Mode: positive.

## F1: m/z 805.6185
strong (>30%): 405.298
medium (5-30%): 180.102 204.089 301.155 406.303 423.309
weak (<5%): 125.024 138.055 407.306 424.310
Ion formula probably C46H86NaO9+. Another ion of the same compound would help confirm this. Retention time: 12.7 min.
Peak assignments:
405.298 C23H42NaO4+
423.309 C23H44NaO5+

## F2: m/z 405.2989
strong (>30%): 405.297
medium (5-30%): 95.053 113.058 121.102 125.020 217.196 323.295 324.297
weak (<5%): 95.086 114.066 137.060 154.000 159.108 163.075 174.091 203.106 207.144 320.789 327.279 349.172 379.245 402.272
Ion formula C23H42NaO4+; adduct and structure open. Another ion of the same compound would help confirm this. Retention time: 12.7 min.

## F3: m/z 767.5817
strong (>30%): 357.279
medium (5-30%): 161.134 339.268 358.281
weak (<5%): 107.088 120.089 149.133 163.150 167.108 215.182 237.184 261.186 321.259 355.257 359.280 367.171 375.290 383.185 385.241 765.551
Likely formula C48H78O7 ([M+H]+, ion C48H79O7+). This scan alone may not settle the call. Retention time: 12.7 min.
Peak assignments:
161.134 C12H17+
261.186 C17H25O2+
339.268 C24H35O+
357.279 C24H37O2+

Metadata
Sample origin: Homo sapiens and Solanum lycopersicum mixture
Instrument: maXis
Material: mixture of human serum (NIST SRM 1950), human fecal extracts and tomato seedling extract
Serum percent: 0
Extract: 70/30 methanol/water, SPE Oasis HLB
Dataset: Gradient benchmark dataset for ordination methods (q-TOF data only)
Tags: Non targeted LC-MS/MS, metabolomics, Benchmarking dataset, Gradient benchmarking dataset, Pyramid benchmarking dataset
